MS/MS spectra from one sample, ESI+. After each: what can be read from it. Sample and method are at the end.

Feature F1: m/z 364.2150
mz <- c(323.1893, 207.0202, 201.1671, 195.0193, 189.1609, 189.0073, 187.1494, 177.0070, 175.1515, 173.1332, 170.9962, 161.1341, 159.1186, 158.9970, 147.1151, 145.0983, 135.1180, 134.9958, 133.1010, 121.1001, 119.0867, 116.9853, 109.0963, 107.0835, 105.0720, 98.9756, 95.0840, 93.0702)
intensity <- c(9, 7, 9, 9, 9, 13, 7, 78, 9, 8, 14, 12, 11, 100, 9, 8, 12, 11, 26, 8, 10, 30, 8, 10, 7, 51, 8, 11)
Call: Neutral losses: C8H13NO5 to 161.1341. Small ions: 133.1010 C10H13+, 93.0702 C7H9+. Formula: undetermined. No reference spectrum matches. Retention 340 s.

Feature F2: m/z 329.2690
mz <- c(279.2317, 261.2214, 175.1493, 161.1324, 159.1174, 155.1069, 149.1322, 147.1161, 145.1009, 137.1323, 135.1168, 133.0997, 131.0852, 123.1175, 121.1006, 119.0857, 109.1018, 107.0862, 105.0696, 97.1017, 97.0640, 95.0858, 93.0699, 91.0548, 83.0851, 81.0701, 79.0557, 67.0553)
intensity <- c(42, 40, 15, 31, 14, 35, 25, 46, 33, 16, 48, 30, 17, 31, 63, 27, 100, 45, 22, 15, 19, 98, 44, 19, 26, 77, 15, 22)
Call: A weak lead: FA 18:1;O2 methyl ester, C19H36O4, [M+H]+. Retention 402 s.
Assigned peaks: 81.0701 C6H9+; 83.0851 C6H11+; 91.0548 C7H7+; 93.0699 C7H9+; 95.0858 C7H11+; 97.0640 C6H9O+; 97.1017 C7H13+; 105.0696 C8H9+; 107.0862 C8H11+; 109.1018 C8H13+; 119.0857 C9H11+; 121.1006 C9H13+; 123.1175 C9H15+; 131.0852 C10H11+; 135.1168 C10H15+; 137.1323 C10H17+; 145.1009 C11H13+; 147.1161 C11H15+; 149.1322 C11H17+; 155.1069 C9H15O2+; 159.1174 C12H15+; 161.1324 C12H17+; 261.2214 C18H29O+ (CH8O3 lost); 279.2317 C18H31O2+ (CH6O2 lost)

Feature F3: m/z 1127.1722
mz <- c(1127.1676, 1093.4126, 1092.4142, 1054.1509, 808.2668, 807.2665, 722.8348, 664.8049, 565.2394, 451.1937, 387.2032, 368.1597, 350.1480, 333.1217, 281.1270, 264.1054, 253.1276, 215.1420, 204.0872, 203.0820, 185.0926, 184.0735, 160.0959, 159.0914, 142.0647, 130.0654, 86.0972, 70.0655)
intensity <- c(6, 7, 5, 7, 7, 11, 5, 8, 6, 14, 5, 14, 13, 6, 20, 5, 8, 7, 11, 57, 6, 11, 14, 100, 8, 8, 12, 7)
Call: Small ions: 159.0914 C10H11N2+, 142.0647 C10H8N+, 130.0654 C9H8N+, 70.0655 C4H8N+. Often a marker: 159.0914 (tryptophan immonium); isomers are possible. Formula: undetermined. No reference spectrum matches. Retention 269 s.

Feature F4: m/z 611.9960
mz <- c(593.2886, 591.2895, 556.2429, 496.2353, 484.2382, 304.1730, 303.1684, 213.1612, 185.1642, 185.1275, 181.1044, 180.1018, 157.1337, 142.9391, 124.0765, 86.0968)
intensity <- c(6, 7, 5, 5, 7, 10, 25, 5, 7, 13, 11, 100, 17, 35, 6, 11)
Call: Small ions: 157.1337 C8H17N2O+, 86.0968 C5H12N+. Formula: undetermined. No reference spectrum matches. Retention 288 s.

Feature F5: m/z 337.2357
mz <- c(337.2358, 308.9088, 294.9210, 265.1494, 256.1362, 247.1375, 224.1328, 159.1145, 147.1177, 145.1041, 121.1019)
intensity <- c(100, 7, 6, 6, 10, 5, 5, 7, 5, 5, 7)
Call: Best ion formula, uncertain: C18H34NaO4+. This scan alone may not settle the call. Retention 351 s.

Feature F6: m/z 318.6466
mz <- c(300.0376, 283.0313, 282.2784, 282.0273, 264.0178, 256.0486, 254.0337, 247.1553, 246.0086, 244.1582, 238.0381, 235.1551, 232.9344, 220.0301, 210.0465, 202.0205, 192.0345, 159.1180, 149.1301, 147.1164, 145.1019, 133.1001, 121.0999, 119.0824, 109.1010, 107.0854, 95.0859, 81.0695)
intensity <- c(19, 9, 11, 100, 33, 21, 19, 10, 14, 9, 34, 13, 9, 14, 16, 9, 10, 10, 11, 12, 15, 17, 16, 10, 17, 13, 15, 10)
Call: Small ions: 109.1010 C8H13+, 107.0854 C8H11+, 95.0859 C7H11+, 81.0695 C6H9+. Formula: undetermined. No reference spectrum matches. Retention 366 s.

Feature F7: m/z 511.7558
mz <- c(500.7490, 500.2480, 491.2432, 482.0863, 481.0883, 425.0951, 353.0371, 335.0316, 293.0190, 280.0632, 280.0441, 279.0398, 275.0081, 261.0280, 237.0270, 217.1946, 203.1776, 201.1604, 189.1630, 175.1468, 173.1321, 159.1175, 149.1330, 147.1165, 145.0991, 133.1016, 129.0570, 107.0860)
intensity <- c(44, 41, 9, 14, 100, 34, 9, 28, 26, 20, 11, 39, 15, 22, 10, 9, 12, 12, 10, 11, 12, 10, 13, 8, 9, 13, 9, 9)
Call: Small ions: 173.1321 C13H17+, 149.1330 C11H17+, 147.1165 C11H15+, 133.1016 C10H13+, 107.0860 C8H11+. Formula: undetermined. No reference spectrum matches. Retention 332 s.

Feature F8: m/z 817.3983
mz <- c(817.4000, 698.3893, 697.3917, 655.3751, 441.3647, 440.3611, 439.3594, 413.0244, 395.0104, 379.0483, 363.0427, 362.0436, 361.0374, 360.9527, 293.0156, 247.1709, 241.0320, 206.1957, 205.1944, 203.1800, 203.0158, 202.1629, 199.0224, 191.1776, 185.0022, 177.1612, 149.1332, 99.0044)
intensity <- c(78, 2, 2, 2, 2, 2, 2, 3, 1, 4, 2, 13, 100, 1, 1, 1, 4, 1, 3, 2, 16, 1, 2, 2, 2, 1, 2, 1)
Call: [M+Na]+ of C41H62O15; probably Betavulgaroside IV, CC1(C)CCC2(C(=O)O)CCC3(C)C(=CCC4C5(C)CCC(OC6OC(C(=O)O)C(O)C(OC(OCC(=O)O)C(O)C(=O)O)C6O)C(C)(C)C5CCC43C)C2C1 or a near isomer. Retention 381 s.
Assigned peaks: 203.0158 C5H8NaO7+; 241.0320 C8H10NaO7+; 361.0374 C11H14NaO12+; 379.0483 C11H16NaO13+; 817.4000 precursor
Chance of each structure for C41H62O15 [M+Na]+: Betavulgaroside IV, CC1(C)CCC2(C(=O)O)CCC3(C)C(=CCC4C5(C)CCC(OC6OC(C(=O)O)C(O)C(OC(OCC(=O)O)C(O)C(=O)O)C6O)C(C)(C)C5CCC43C)C2C1: 0.70; something else: 0.30

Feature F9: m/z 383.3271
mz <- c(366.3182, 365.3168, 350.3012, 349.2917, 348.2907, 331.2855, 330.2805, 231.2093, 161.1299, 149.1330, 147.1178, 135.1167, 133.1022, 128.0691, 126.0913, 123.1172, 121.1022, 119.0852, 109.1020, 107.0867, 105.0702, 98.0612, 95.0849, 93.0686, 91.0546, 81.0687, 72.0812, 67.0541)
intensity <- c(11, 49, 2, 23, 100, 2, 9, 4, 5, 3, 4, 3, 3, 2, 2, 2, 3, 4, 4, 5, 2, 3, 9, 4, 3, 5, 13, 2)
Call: Ion C22H43N2O3+, likely [M+H]+ of C22H42N2O3; structure open. Retention 308 s.
Assigned peaks: 72.0812 C4H10N+; 95.0849 C7H11+; 109.1020 C8H13+; 119.0852 C9H11+; 147.1178 C11H15+; 348.2907 C22H38NO2+ (H2O + NH3 lost); 365.3168 C22H41N2O2+ (H2O lost)

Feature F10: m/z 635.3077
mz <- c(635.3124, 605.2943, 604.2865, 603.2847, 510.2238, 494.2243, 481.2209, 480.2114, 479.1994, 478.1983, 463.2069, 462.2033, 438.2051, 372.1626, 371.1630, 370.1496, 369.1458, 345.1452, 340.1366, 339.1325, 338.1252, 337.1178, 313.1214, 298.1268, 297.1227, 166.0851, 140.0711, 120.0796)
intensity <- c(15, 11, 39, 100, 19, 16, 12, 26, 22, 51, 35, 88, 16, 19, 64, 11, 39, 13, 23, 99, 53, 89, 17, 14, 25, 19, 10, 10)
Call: Ion C34H43N4O8+, likely [M+H]+ of C34H42N4O8; structure open. Likely class: Tetrapyrroles and derivatives. Retention 277 s.
Assigned peaks: 140.0711 C7H10NO2+; 166.0851 C7H10N4O+•; 297.1227 C17H17N2O3+; 298.1268 C12H18N4O5+•; 313.1214 C20H15N3O+•; 337.1178 C19H17N2O4+; 338.1252 C19H18N2O4+•; 345.1452 C18H21N2O5+; 369.1458 C20H21N2O5+; 371.1630 C23H21N3O2+•; 462.2033 C26H28N3O5+; 478.1983 C26H28N3O6+; 510.2238 C27H32N3O7+; 635.3124 precursor
Chance of each structure for C34H42N4O8 [M+H]+: CCC1=C(C)C(Cc2[nH]c(C3c4[nH]c(CC5NC(=O)C(C)=C5CCO)c(C)c4C(=O)C3C(=O)OC)c(CCC(=O)O)c2C)NC1=O (in silico): 0.21; something else: 0.79

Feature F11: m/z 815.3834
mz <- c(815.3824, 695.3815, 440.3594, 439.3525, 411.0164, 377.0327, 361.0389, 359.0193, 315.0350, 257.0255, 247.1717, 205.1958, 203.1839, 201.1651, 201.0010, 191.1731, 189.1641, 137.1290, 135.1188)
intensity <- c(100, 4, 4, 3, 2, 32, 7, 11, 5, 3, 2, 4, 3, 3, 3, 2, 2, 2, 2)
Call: [M+Na]+ of C41H60O15; a weak lead is Betavulgaroside II, CC1(C)CCC2(C(=O)O)CCC3(C)C(=CCC4C5(C)CCC(OC6OC(C(=O)O)C7OC(O)(C(=O)O)C(OCC(=O)O)OC7C6O)C(C)(C)C5CCC43C)C2C1 or something close to it. Retention 419 s.
Assigned peaks: 189.1641 C14H21+; 201.0010 C5H6NaO7+; 205.1958 C15H25+; 315.0350 C12H11O10+; 361.0389 C11H14NaO12+; 377.0327 C11H14NaO13+; 411.0164 C14H12NaO13+; 695.3815 C40H55O10+; 815.3824 precursor
Chance of each structure for C41H60O15 [M+Na]+: Betavulgaroside II, CC1(C)CCC2(C(=O)O)CCC3(C)C(=CCC4C5(C)CCC(OC6OC(C(=O)O)C7OC(O)(C(=O)O)C(OCC(=O)O)OC7C6O)C(C)(C)C5CCC43C)C2C1: 0.54; something else: 0.46

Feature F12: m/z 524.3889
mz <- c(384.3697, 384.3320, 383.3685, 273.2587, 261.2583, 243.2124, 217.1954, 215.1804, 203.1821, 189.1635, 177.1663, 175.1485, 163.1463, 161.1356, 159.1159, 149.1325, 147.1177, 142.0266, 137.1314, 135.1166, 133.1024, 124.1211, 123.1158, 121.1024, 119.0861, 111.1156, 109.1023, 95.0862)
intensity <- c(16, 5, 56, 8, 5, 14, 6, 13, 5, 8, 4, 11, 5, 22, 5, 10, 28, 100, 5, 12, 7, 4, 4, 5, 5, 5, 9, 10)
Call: Ion C30H55NO4P+, likely [M+H]+ of C30H54NO4P; structure open. Likely class: Steroids and steroid derivatives. Retention 490 s.
Assigned peaks: 95.0862 C7H11+; 119.0861 C9H11+; 135.1166 C10H15+; 142.0266 C2H9NO4P+; 147.1177 C11H15+; 149.1325 C11H17+; 159.1159 C12H15+; 175.1485 C13H19+; 189.1635 C14H21+; 215.1804 C16H23+; 217.1954 C16H25+; 261.2583 C19H33+; 273.2587 C20H33+; 383.3685 C28H47+
Chance of each structure for C30H54NO4P [M+H]+: CC(C)C(C)CCC(C)C1CCC2C3CC=C4CC(OP(=O)(O)OCCN)CCC4(C)C3CCC12C (in silico): 0.15; something else: 0.85

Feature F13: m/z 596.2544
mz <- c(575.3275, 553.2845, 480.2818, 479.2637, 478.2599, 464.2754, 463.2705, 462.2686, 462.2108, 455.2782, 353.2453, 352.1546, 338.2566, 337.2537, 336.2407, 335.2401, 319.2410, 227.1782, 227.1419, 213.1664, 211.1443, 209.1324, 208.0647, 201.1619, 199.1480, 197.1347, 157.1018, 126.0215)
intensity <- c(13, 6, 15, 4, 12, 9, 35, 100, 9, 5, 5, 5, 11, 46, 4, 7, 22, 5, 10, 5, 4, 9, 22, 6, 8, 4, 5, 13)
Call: [M+H]+ of C26H45NO10S2; a weak lead is 3-Sulfocholyltaurine, CC(CCC(=O)NCCS(=O)(=O)O)C1CCC2C3C(O)CC4CC(OS(=O)(=O)O)CCC4(C)C3CC(O)C12C or something close to it. Likely class: Steroids and steroid derivatives. Retention 391 s.
Assigned peaks: 126.0215 C2H8NO3S+; 157.1018 C12H13+; 199.1480 C15H19+; 208.0647 C7H14NO4S+; 209.1324 C16H17+; 213.1664 C13H25S+; 335.2401 C21H35OS+; 337.2537 C24H33O+; 462.2686 C22H40NO9+
Chance of each structure for C26H45NO10S2 [M+H]+: 3-Sulfocholyltaurine, CC(CCC(=O)NCCS(=O)(=O)O)C1CCC2C3C(O)CC4CC(OS(=O)(=O)O)CCC4(C)C3CC(O)C12C: 0.40; CC(CCC(=O)NCCS(=O)(=O)O)C1CCC2C3C(OS(=O)(=O)O)CC4CC(O)CCC4(C)C3CC(O)C12C: 0.13; CC(CCC(=O)NCCS(=O)(=O)O)C1CCC2C3C(OS(=O)(=O)O)C(O)C4CC(O)CCC4(C)C3CCC12C: 0.06; something else: 0.41

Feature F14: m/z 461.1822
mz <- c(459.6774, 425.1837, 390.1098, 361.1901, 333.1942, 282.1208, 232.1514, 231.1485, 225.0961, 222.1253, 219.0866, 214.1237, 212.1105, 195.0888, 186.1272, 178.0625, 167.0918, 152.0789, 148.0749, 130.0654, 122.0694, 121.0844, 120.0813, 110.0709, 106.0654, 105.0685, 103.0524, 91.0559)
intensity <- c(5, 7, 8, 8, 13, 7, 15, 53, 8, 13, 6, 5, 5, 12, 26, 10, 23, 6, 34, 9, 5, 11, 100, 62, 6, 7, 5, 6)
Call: Small ions: 167.0918 C6H15O5+, 130.0654 C9H8N+, 120.0813 C8H10N+, 110.0709 C5H8N3+, 106.0654 C7H8N+. Often a marker: 120.0813 (phenylalanine immonium), 110.0709 (histidine immonium); isomers are possible. Formula: undetermined. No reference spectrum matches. Retention 285 s.

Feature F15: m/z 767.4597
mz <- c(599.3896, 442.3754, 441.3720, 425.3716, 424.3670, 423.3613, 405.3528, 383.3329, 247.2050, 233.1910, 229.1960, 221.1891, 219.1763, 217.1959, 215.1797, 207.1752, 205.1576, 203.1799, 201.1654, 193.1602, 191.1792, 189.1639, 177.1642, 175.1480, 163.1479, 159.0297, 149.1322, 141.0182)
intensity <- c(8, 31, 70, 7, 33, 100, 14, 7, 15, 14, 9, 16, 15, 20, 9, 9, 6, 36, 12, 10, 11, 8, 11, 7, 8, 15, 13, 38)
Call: [M+H]+ of C41H66O13; probably Soyasaponin IV, CC1(C)CC(O)C2(C)CCC3(C)C(=CCC4C5(C)CCC(OC6OC(C(=O)O)C(O)C(O)C6OC6OCC(O)C(O)C6O)C(C)(CO)C5CCC43C)C2C1 or a near isomer. Retention 341 s.
Assigned peaks: 141.0182 C6H5O4+; 149.1322 C11H17+; 159.0297 C6H7O5+; 163.1479 C12H19+; 175.1480 C13H19+; 177.1642 C13H21+; 189.1639 C14H21+; 191.1792 C14H23+; 203.1799 C15H23+; 207.1752 C14H23O+; 215.1797 C16H23+; 217.1959 C16H25+; 229.1960 C17H25+; 233.1910 C16H25O+; 247.2050 C17H27O+; 405.3528 C30H45+; 423.3613 C30H47O+; 441.3720 C30H49O2+
Chance of each structure for C41H66O13 [M+H]+: Soyasaponin IV, CC1(C)CC(O)C2(C)CCC3(C)C(=CCC4C5(C)CCC(OC6OC(C(=O)O)C(O)C(O)C6OC6OCC(O)C(O)C6O)C(C)(CO)C5CCC43C)C2C1: 0.31; CC1(C)CC(O)C2(C)CCC3(C)C(=CCC4C5(C)CCC(OC6OC(C(=O)O)C(O)C(O)C6OC6OC(CO)C(O)C6O)C(C)(CO)C5CCC43C)C2C1: 0.05; something else: 0.64

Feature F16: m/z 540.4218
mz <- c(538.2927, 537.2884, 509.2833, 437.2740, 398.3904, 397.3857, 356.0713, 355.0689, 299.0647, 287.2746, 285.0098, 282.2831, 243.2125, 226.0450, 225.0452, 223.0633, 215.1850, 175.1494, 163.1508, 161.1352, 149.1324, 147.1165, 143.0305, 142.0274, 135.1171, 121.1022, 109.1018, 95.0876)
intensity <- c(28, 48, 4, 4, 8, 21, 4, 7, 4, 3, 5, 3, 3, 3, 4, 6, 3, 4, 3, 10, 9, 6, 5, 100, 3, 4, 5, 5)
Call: Small ions: 149.1324 C11H17+, 147.1165 C11H15+. Formula: undetermined. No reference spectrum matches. Retention 520 s.

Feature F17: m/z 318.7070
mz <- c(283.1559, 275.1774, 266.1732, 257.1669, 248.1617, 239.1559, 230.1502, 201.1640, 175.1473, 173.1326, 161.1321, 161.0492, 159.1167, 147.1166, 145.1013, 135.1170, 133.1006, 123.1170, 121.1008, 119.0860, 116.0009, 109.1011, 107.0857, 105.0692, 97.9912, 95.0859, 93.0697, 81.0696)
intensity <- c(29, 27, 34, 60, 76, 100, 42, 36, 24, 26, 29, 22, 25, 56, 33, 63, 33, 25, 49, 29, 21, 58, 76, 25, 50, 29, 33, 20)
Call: Small ions: 109.1011 C8H13+, 107.0857 C8H11+, 95.0859 C7H11+, 93.0697 C7H9+, 81.0696 C6H9+. Formula: undetermined. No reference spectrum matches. Retention 396 s.

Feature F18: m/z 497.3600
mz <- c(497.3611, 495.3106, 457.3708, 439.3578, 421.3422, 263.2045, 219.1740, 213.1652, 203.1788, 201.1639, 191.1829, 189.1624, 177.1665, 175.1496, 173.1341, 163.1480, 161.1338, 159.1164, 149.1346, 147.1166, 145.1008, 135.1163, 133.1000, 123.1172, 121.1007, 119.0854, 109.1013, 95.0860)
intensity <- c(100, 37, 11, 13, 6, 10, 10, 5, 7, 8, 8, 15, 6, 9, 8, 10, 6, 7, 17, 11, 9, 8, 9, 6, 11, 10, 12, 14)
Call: Small ions: 163.1480 C12H19+, 159.1164 C12H15+, 147.1166 C11H15+, 145.1008 C11H13+, 123.1172 C9H15+, 119.0854 C9H11+, 109.1013 C8H13+, 95.0860 C7H11+. Formula: undetermined. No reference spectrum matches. Retention 396 s.

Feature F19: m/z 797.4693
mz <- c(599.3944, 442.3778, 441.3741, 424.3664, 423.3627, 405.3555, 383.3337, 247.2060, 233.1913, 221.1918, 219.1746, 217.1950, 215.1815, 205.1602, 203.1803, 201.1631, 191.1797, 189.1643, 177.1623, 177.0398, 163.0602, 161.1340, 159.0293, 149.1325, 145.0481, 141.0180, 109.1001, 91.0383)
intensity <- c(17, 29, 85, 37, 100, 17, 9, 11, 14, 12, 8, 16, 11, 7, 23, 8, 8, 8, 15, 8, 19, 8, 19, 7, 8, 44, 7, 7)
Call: [M+H]+ of C42H68O14; a weak lead is Soyasaponin III, CC1(C)CC(O)C2(C)CCC3(C)C(=CCC4C5(C)CCC(OC6OC(C(=O)O)C(O)C(O)C6OC6OC(CO)C(O)C(O)C6O)C(C)(CO)C5CCC43C)C2C1 or something close to it. Likely class: Prenol lipids. Retention 338 s.
Assigned peaks: 91.0383 C3H7O3+; 141.0180 C6H5O4+; 149.1325 C11H17+; 159.0293 C6H7O5+; 163.0602 C6H11O5+; 177.0398 C6H9O6+; 189.1643 C14H21+; 191.1797 C14H23+; 201.1631 C15H21+; 203.1803 C15H23+; 217.1950 C16H25+; 219.1746 C15H23O+; 247.2060 C17H27O+; 423.3627 C30H47O+; 441.3741 C30H49O2+; 599.3944 C36H55O7+
Chance of each structure for C42H68O14 [M+H]+: Soyasaponin III, CC1(C)CC(O)C2(C)CCC3(C)C(=CCC4C5(C)CCC(OC6OC(C(=O)O)C(O)C(O)C6OC6OC(CO)C(O)C(O)C6O)C(C)(CO)C5CCC43C)C2C1: 0.69; CC1(C)CC2C3=CCC4C5(C)CCC(OC6OC(C(=O)O)C(O)C(O)C6OC6OC(CO)C(O)C(O)C6O)C(C)(CO)C5CCC4(C)C3(C)CCC2(C)CC1O: 0.07; something else: 0.24

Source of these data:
Organism: Mus musculus
Instrument: maXis
Preparation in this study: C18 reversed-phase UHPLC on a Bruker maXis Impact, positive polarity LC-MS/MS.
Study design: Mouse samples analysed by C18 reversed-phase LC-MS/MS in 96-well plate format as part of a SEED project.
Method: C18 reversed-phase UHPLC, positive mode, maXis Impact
Title: SEED - select analysis files
